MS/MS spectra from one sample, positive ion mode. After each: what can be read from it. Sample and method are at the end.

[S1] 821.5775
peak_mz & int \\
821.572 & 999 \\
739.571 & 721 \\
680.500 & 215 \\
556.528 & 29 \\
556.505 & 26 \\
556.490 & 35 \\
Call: Tentatively the lipid PC 38:7 (C46H78NO8P, [M+NH4]+). This scan alone may not settle the call. Elutes at 371 s.
Fragment ions: m/z 556.490 C33H66NO5+ | m/z 556.528 C34H70NO4+ | m/z 680.500 C39H71NO6P+ | m/z 739.571 C42H80N2O6P+ loss of C4H2O2 | m/z 821.572 C46H82N2O8P+ precursor

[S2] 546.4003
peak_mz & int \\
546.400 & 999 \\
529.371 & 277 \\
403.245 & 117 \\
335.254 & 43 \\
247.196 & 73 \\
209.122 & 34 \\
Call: Ion C29H56NO8+, likely [M+NH4]+ of C29H52O8; structure open. This scan alone may not settle the call. Elutes at 394 s.
Possible structures for C29H52O8 [M+NH4]+ (probability): CCCCCCC(C)(C)c1ccc(OCCOCCOCCOCCOCCOCCOCCO)cc1 (0.25) | CCCCCCCCCc1ccc(OCCOCCOCCOCCOCCOCCOCCO)cc1 (0.12) | CCC(C)CCC(CC)c1ccc(OCCOCCOCCOCCOCCOCCOCCO)cc1 (0.04) | CC(C)CCCCCCc1ccc(OCCOCCOCCOCCOCCOCCOCCO)cc1 (0.03) | something else (0.56)
Fragment ions: m/z 529.371 C29H53O8+ loss of NH3 | m/z 546.400 C29H56NO8+ precursor

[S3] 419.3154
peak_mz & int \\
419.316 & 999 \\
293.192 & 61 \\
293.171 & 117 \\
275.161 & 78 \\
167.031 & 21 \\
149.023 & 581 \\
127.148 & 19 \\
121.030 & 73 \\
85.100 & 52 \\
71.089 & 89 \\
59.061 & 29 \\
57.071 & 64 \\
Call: [M+H]+ of C26H42O4; probably Diisononyl phthalate, CC(C)CCCCCCOC(=O)c1ccccc1C(=O)OCCCCCCC(C)C or a near isomer. Class: Benzene and substituted derivatives. Elutes at 398 s.
Possible structures for C26H42O4 [M+H]+ (probability): Diisononyl phthalate, CC(C)CCCCCCOC(=O)c1ccccc1C(=O)OCCCCCCC(C)C (0.76) | Bis(3,5,5-trimethylhexyl) phthalate, CC(CCOC(=O)c1ccccc1C(=O)OCCC(C)CC(C)(C)C)CC(C)(C)C (0.08) | something else (0.16)
Fragment ions: m/z 57.071 C4H9+ | m/z 85.100 C6H13+ | m/z 149.023 C8H5O3+ | m/z 275.161 C17H23O3+ | m/z 419.316 C26H43O4+ precursor

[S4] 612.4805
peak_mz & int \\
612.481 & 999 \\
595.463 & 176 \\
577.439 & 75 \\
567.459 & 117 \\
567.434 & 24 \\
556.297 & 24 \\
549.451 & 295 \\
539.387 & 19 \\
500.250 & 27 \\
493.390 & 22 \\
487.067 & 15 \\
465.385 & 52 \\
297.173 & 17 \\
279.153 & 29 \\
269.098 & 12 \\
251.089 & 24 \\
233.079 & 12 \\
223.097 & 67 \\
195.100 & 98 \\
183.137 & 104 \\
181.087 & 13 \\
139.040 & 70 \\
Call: Neutral losses: H2O + NH3 to 577.439, CH3NO to 567.459. Formula: undetermined. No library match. Elutes at 399 s.

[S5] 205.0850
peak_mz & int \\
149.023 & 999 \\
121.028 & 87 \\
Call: [M+H-H2O]+ of C12H14O4; probably Monobutyl phthalate, CCCCOC(=O)c1ccccc1C(=O)O or a near isomer. Class: Benzene and substituted derivatives. Elutes at 401 s.
Possible structures for C12H14O4 [M+H-H2O]+ (probability): Monobutyl phthalate, CCCCOC(=O)c1ccccc1C(=O)O (0.41) | something else (0.59)
Fragment ions: m/z 121.028 C7H5O2+ loss of C5H8O | m/z 149.023 C8H5O3+ loss of C4H8

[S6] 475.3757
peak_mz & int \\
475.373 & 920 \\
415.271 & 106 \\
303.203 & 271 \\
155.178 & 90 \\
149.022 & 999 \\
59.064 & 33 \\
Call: Tentative composition C30H51O4+. This scan alone may not settle the call. Elutes at 404 s.
Fragment ions: m/z 149.022 C8H5O3+ | m/z 155.178 C11H23+ | m/z 475.373 C30H51O4+ precursor

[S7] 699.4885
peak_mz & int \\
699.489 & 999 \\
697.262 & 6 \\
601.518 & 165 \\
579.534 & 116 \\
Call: Ion C37H73NaO8P+, likely [M+Na]+ of C37H73O8P; structure open. Class: Glycerophospholipids. This scan alone may not settle the call. Elutes at 405 s.
Fragment ions: m/z 579.534 C35H72NaO4+ | m/z 601.518 C37H70NaO4+ loss of H3PO4 | m/z 699.489 C37H73NaO8P+ precursor

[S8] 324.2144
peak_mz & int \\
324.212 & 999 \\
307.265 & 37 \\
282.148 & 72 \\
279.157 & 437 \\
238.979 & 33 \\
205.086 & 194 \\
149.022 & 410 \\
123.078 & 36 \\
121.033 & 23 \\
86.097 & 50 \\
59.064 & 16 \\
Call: Neutral losses: C2H7N to 279.157. Fragments with one fitting formula: 86.097 C5H12N+. Formula: undetermined. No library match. Elutes at 410 s.

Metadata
Organism or sample type: Mus musculus
Material: lipid standards
Run type: standard
Strain: C57BL/6
Dataset: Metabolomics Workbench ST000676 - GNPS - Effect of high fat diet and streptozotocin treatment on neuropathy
Keywords: Metabolomics Workbench, ST000676, MS analysis
